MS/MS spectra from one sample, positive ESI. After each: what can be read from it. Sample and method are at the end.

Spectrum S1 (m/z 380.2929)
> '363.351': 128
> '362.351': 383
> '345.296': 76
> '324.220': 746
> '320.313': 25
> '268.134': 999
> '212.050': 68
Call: The ion is C26H38NO+. A better scan would help confirm this. Much of the strong signal is not assigned to this ion. Retention time: 27.2 min.

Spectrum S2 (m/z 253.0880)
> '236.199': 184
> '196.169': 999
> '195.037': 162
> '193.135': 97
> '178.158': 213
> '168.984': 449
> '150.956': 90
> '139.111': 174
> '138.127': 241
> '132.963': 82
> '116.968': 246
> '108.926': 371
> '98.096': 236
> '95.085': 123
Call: Fragments with one fitting formula: 139.111 C9H15O+, 95.085 C7H11+. Retention time: 29.5 min.

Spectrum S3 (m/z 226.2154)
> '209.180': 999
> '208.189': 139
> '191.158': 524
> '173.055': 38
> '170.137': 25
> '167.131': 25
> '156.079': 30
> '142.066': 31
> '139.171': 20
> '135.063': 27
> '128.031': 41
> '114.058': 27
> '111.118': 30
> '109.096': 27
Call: The ion is C14H28NO+. A better scan would help confirm this. Much of the strong signal is not assigned to this ion. Retention time: 27.7 min.

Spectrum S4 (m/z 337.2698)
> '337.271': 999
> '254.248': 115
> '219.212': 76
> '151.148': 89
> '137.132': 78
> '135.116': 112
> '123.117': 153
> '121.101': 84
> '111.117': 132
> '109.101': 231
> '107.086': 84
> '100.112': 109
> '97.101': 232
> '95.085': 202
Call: Fragments with one fitting formula: 137.132 C10H17+, 123.117 C9H15+, 121.101 C9H13+, 111.117 C8H15+, 109.101 C8H13+, 107.086 C8H11+, 100.112 C6H14N+, 97.101 C7H13+, 95.085 C7H11+. Retention time: 28.6 min.

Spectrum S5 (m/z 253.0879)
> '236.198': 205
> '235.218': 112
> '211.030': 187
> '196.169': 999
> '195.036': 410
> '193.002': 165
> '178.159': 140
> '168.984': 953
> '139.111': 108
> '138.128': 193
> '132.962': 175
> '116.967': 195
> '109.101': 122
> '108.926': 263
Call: Fragments with one fitting formula: 139.111 C9H15O+, 109.101 C8H13+. Retention time: 28.2 min.

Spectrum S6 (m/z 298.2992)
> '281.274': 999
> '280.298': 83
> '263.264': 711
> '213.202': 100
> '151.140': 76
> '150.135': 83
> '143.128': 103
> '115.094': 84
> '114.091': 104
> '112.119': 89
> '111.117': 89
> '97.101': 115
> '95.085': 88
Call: Precursor loses NH3 to 281.274, H2O + NH3 to 263.264. Fragments with one fitting formula: 97.101 C7H13+, 95.085 C7H11+. Retention time: 27.4 min.

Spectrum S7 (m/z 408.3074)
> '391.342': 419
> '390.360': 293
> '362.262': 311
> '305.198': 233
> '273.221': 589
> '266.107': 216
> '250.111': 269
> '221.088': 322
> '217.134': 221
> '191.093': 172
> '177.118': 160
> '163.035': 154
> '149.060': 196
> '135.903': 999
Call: Best ion formula, uncertain: C24H42NO4+. A better scan would help confirm this. Much of the strong signal is not assigned to this ion. Retention time: 28.0 min.

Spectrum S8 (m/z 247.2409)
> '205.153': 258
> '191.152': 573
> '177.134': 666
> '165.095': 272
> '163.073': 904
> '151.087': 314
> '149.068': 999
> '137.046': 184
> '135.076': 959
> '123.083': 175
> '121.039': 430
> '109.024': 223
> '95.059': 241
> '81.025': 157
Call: The ion is C18H31+. A better scan would help confirm this. Much of the strong signal is not assigned to this ion. Retention time: 27.6 min.

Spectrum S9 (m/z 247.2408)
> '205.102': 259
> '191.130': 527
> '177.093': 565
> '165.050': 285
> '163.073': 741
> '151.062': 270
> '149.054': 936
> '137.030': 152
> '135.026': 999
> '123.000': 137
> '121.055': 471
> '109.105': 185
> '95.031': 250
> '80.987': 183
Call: The ion is C18H31+. A better scan would help confirm this. Much of the strong signal is not assigned to this ion. Retention time: 28.7 min.

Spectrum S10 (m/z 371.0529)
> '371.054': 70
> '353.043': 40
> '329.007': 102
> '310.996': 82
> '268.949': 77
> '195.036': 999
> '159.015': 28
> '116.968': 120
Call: Likely metal adduct ion. Estimated probability 0.78. Retention time: 29.5 min.

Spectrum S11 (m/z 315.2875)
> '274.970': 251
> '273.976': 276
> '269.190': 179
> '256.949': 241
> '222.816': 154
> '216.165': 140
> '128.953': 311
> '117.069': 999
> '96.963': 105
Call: Best ion formula, uncertain: C19H39O3+. A better scan would help confirm this. Retention time: 28.8 min.

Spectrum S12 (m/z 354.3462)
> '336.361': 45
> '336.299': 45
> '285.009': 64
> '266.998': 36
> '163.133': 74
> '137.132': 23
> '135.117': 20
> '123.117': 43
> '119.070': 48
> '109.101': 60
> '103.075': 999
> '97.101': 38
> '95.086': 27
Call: Fragments with one fitting formula: 109.101 C8H13+, 103.075 C5H11O2+. Retention time: 27.5 min.

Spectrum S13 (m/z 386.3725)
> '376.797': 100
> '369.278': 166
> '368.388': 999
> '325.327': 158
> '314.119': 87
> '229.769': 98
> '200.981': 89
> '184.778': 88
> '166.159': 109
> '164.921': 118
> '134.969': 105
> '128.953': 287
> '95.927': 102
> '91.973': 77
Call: Best ion formula, uncertain: C22H48N3O2+. A better scan would help confirm this. Retention time: 28.4 min.

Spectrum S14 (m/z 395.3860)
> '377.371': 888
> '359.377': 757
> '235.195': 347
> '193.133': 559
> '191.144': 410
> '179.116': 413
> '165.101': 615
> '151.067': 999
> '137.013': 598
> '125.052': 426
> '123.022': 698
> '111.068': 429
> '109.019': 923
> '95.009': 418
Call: The ion is C26H51O2+. A better scan would help confirm this. Much of the strong signal is not assigned to this ion. Retention time: 29.7 min.

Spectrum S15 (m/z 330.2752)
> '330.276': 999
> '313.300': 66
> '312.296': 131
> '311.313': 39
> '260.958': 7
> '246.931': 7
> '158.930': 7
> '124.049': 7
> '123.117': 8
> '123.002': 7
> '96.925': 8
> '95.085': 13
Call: The ion is C20H37NNaO+. This ion alone may not settle the call. Retention time: 28.4 min.

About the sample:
Source: Homo sapiens
Instrument: LTQ Orbitrap Velos
Preparation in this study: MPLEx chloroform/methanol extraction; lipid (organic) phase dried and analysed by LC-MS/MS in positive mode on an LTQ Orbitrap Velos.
Material: Calu-3 2B4 cells
Method: lipidomics, positive mode
Treatment: MERS-CoV expressing RFP infection
Time: 7 hours
Data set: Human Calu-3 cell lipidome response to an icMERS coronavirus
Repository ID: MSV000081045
